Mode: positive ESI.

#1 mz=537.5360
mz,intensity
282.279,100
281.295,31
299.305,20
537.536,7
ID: [M+H]+ of C34H68N2O2; probably N-[2-(hexadecanoylamino)ethyl]hexadecanamide, CCCCCCCCCCCCCCCC(=O)NCCNC(=O)CCCCCCCCCCCCCCC or a near isomer. Likely class: Fatty Acyls. RT = 6.9 min.
Structure candidates for C34H68N2O2 [M+H]+, most likely first: 0.73 N-[2-(hexadecanoylamino)ethyl]hexadecanamide, CCCCCCCCCCCCCCCC(=O)NCCNC(=O)CCCCCCCCCCCCCCC; 0.04 2-hexyl-N-[2-(2-hexyldecanoylamino)ethyl]decanamide, CCCCCCCCC(CCCCCC)C(=O)NCCNC(=O)C(CCCCCC)CCCCCCCC; 0.23 something else
Peaks: 537.536 C34H69N2O2+ (precursor); 299.305 C18H39N2O+; 282.279 C18H36NO+; 281.295 C18H37N2+

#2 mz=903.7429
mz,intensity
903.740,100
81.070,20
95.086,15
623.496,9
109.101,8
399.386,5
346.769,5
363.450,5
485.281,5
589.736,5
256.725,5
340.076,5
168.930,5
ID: The ion is C57H100NaO6+. A better scan would help confirm this. RT = 6.5 min

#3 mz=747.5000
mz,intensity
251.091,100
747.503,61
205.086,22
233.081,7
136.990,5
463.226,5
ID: Tentative formulas, best first: C50H67O5+ (score 0.29, explains 90%). RT = 6.6 min

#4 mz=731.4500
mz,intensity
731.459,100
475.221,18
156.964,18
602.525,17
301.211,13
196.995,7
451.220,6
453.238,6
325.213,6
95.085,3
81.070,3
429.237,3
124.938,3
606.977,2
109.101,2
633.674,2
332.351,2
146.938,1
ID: By mass alone: 109.101 C8H13+, 95.085 C7H11+, 81.070 C6H9+. RT = 6.6 min

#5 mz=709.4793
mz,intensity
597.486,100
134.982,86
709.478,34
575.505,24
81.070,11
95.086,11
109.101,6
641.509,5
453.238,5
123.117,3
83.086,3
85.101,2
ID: Likely formula C38H71O8P ([M+Na]+, ion C38H71NaO8P+). Likely class: Glycerophospholipids. RT = 6.5 min.
Structure candidates for C38H71O8P [M+Na]+, most likely first: 0.30 CCCCCC=CCC=CCCCCCCCC(=O)OC(COC(=O)CCCCCCCCCCCCCCC)COP(=O)(O)OC; 0.05 CCCCCC=CCC=CCCCCCCCC(=O)OCC(COP(=O)(O)OC)OC(=O)CCCCCCCCCCCCCCC (in silico); 0.04 CCCCCCC=CCC=CCCCCCCCC(=O)OC(COC(=O)CCCCCCCCCCCCCC)COP(=O)(O)OC; 0.03 CCCCCC=CCC=CCCCCCCCCCC(=O)OC(COC(=O)CCCCCCCCCCCCC)COP(=O)(O)OC; 0.58 something else
Peaks: 709.478 C38H71NaO8P+ (precursor); 575.505 C37H67O4+; 453.238 C22H39NaO6P+; 134.982 CH5NaO4P+; 109.101 C8H13+; 95.086 C7H11+; 81.070 C6H9+

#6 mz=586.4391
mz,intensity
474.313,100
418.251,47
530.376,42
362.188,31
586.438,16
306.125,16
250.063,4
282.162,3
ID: Likely formula C36H60NO3P ([M+H]+, ion C36H61NO3P+). Likely class: Benzene and substituted derivatives. RT = 7.0 min.
Structure candidates for C36H60NO3P [M+H]+, most likely first: 0.11 CCCCN(CCCC)P(=O)(Oc1ccc(C(C)(C)C)cc1C(C)(C)C)Oc1ccc(C(C)(C)C)cc1C(C)(C)C (in silico); 0.03 CC(C)(C)c1cc(C(C)(C)C)c(OP(N)(=O)Oc2c(C(C)(C)C)cc(C(C)(C)C)cc2C(C)(C)C)c(C(C)(C)C)c1 (in silico); 0.86 something else
Peaks: 586.438 C36H61NO3P+ (precursor); 530.376 C32H53NO3P+; 474.313 C28H45NO3P+; 418.251 C24H37NO3P+; 362.188 C20H29NO3P+; 306.125 C16H21NO3P+; 250.063 C12H13NO3P+

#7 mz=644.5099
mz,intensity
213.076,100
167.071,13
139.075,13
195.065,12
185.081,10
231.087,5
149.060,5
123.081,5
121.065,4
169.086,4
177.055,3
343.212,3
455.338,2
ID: Likely formula C36H66O8 ([M+NH4]+, ion C36H70NO8+). RT = 6.5 min.
Peaks: 231.087 C10H15O6+; 213.076 C10H13O5+; 195.065 C10H11O4+; 185.081 C9H13O4+; 167.071 C9H11O3+; 149.060 C9H9O2+; 139.075 C8H11O2+; 123.081 C8H11O+

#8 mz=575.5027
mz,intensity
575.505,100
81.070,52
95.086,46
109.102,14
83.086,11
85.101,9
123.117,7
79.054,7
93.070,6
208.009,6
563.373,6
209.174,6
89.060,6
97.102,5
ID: Ion formula probably C37H67O4+. This spectrum alone may not be enough to confirm it. RT = 6.5 min.
Peaks: 575.505 C37H67O4+ (precursor); 123.117 C9H15+; 109.102 C8H13+; 97.102 C7H13+; 95.086 C7H11+; 93.070 C7H9+; 85.101 C6H13+; 83.086 C6H11+; 81.070 C6H9+; 79.054 C6H7+

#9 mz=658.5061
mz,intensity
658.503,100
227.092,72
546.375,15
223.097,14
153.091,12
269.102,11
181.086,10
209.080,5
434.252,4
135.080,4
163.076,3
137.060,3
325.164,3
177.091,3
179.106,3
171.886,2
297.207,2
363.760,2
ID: Tentative formulas, best first: C40H68NO6+ (score 0.66, explains 85%). Assuming C40H68NO6+: fragments: 434.252 C24H36NO6+, 269.102 C13H17O6+, 227.092 C11H15O5+, 223.097 C12H15O4+, 209.080 C11H13O4+, 181.086 C10H13O3+, 163.076 C10H11O2+, 153.091 C9H13O2+, 137.060 C8H9O2+, 135.080 C9H11O+. RT = 6.7 min

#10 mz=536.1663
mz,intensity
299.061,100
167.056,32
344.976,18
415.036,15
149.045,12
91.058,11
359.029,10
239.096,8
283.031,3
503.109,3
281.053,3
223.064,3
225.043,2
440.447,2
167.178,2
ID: Likely siloxane background ion. RT = 6.8 min

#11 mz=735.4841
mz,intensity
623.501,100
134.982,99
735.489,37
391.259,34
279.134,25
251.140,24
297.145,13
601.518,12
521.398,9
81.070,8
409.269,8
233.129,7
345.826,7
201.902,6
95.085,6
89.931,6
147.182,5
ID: By mass alone: 95.085 C7H11+, 81.070 C6H9+. RT = 6.9 min

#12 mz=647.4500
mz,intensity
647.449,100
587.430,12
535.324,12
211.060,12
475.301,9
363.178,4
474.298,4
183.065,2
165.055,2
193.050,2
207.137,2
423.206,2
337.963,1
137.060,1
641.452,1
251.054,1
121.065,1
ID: Likely formula C36H64O8 ([M+Na]+, ion C36H64NaO8+). Likely class: Carboxylic acids and derivatives. RT = 6.6 min.
Peaks: 647.449 C36H64NaO8+ (precursor); 587.430 C34H60NaO6+; 535.324 C28H48NaO8+; 475.301 C26H44NaO6+; 474.298 C26H43NaO6+•; 363.178 C18H28NaO6+; 251.054 C12H11O6+; 211.060 C10H11O5+; 207.137 C11H20NaO2+; 193.050 C10H9O4+; 183.065 C9H11O4+; 165.055 C9H9O3+; 137.060 C8H9O2+; 121.065 C8H9O+

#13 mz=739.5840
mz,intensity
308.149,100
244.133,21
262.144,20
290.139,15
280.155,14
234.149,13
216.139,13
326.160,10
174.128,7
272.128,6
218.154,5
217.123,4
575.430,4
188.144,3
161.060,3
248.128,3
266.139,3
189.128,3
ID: Tentative formulas, best first: C42H79N2O8+ (score 0.66, explains 98%). Assuming C42H79N2O8+: peaks explained: 326.160 C16H24NO6+, 308.149 C16H22NO5+, 290.139 C16H20NO4+, 280.155 C15H22NO4+, 272.128 C16H18NO3+, 262.144 C15H20NO3+, 244.133 C15H18NO2+, 234.149 C14H20NO2+, 218.154 C14H20NO+, 216.139 C14H18NO+, 174.128 C12H16N+. RT = 6.6 min

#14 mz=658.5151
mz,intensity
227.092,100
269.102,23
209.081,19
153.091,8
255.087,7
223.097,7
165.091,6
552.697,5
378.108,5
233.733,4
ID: Tentative formulas, best first: C37H73NO6P+ (score 0.17, explains 82%). RT = 6.7 min

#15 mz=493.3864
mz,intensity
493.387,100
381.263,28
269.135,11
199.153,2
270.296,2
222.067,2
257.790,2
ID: Ion formula probably C28H54NaO5+. A better scan would help confirm this. RT = 6.7 min.
Peaks: 493.387 C28H54NaO5+ (precursor); 381.263 C20H38NaO5+; 269.135 C12H22NaO5+

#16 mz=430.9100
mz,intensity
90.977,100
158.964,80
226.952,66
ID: Likely inorganic or metal-containing ion. RT = 6.8 min

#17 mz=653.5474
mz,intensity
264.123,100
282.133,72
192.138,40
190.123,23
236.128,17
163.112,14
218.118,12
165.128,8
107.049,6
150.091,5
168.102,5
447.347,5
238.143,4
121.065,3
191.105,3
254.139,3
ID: Tentative formulas, best first: C38H73N2O6+ (score 0.64, explains 94%). Assuming C38H73N2O6+: peaks explained: 282.133 C14H20NO5+, 264.123 C14H18NO4+, 236.128 C13H18NO3+, 218.118 C13H16NO2+, 192.138 C12H18NO+, 190.123 C12H16NO+, 168.102 C9H14NO2+, 165.128 C11H17O+, 163.112 C11H15O+, 150.091 C9H12NO+, 107.049 C7H7O+. RT = 6.7 min

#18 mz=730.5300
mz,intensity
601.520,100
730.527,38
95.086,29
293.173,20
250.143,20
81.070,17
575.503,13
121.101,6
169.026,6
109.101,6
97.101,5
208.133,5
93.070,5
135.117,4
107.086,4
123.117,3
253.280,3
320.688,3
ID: Tentatively the lipid PA 37:4 (C40H71O8P, [M+NH4]+). What was isolated is the M+2 isotope of that ion. RT = 6.5 min

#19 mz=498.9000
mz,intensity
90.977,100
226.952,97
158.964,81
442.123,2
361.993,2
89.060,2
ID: Probably not a sample metabolite as such: salt cluster ion, C7H3O10F6Na6+. RT = 7.0 min

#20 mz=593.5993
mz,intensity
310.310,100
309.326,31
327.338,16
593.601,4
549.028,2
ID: [M+H]+ of C38H76N2O2; probably CCCCCCCCCCCCCCCCCC(=O)NCCNC(=O)CCCCCCCCCCCCCCCCC or a near isomer. Likely class: Fatty Acyls. RT = 6.7 min.
Structure candidates for C38H76N2O2 [M+H]+, most likely first: 0.75 CCCCCCCCCCCCCCCCCC(=O)NCCNC(=O)CCCCCCCCCCCCCCCCC; 0.25 something else
Peaks: 593.601 C38H77N2O2+ (precursor); 327.338 C20H43N2O+; 310.310 C20H40NO+; 309.326 C20H41N2+

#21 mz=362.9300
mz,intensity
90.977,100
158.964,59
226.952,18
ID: Probably not a sample metabolite as such: salt cluster ion, C2H9O10SNa6+. RT = 6.8 min

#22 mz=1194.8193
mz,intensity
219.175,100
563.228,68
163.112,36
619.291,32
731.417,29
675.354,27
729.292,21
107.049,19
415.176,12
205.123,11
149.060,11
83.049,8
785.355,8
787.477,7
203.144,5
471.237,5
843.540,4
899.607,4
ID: Likely Antioxidant 1010, CC(C)(C)c1cc(CCC(=O)OCC(COC(=O)CCc2cc(C(C)(C)C)c(O)c(C(C)(C)C)c2)(COC(=O)CCc2cc(C(C)(C)C)c(O)c(C(C)(C)C)c2)COC(=O)CCc2cc(C(C)(C)C)c(O)c(C(C)(C)C)c2)cc(C(C)(C)C)c1O (C73H108O12, [M+NH4]+). RT = 6.7 min.
Structure candidates for C73H108O12 [M+NH4]+, most likely first: 0.85 Antioxidant 1010, CC(C)(C)c1cc(CCC(=O)OCC(COC(=O)CCc2cc(C(C)(C)C)c(O)c(C(C)(C)C)c2)(COC(=O)CCc2cc(C(C)(C)C)c(O)c(C(C)(C)C)c2)COC(=O)CCc2cc(C(C)(C)C)c(O)c(C(C)(C)C)c2)cc(C(C)(C)C)c1O; 0.15 something else
Peaks: 843.540 C52H75O9+; 787.477 C48H67O9+; 785.355 C45H53O12+; 731.417 C44H59O9+; 729.292 C41H45O12+; 675.354 C40H51O9+; 471.237 C27H35O7+; 415.176 C23H27O7+; 219.175 C15H23O+ (*Cc1cc(C(C)(C)C)c(O)c(C(C)(C)C)c1); 205.123 C13H17O2+; 203.144 C14H19O+; 163.112 C11H15O+; 149.060 C9H9O2+; 107.049 C7H7O+ hydroxybenzyl; 83.049 C5H7O+

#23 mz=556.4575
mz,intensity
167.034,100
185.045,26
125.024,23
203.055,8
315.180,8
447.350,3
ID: Ion formula probably C32H62NO6+. RT = 6.6 min.
Peaks: 315.180 C16H27O6+; 203.055 C8H11O6+; 185.045 C8H9O5+; 167.034 C8H7O4+; 125.024 C6H5O3+

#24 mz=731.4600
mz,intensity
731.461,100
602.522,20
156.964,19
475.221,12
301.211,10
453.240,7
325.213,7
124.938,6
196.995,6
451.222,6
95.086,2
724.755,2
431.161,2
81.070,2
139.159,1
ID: By mass alone: 95.086 C7H11+, 81.070 C6H9+. RT = 6.6 min

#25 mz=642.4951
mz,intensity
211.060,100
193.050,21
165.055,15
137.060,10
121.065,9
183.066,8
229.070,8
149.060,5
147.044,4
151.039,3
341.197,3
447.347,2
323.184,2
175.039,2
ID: [M+NH4]+ of C36H64O8; a weak lead is 4,6-bis(tridecoxycarbonyl)cyclohexane-1,3-dicarboxylic acid, CCCCCCCCCCCCCOC(=O)C1CC(C(=O)OCCCCCCCCCCCCC)C(C(=O)O)CC1C(=O)O or something close to it. Likely class: Carboxylic acids and derivatives. RT = 6.6 min.
Peaks: 229.070 C10H13O6+; 211.060 C10H11O5+; 193.050 C10H9O4+; 183.066 C9H11O4+; 165.055 C9H9O3+; 149.060 C9H9O2+; 147.044 C9H7O2+; 137.060 C8H9O2+; 121.065 C8H9O+

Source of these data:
MS platform: Q-Exactive
Sample metadata: run type: blank
Data set: Corn Time Laps II
Repository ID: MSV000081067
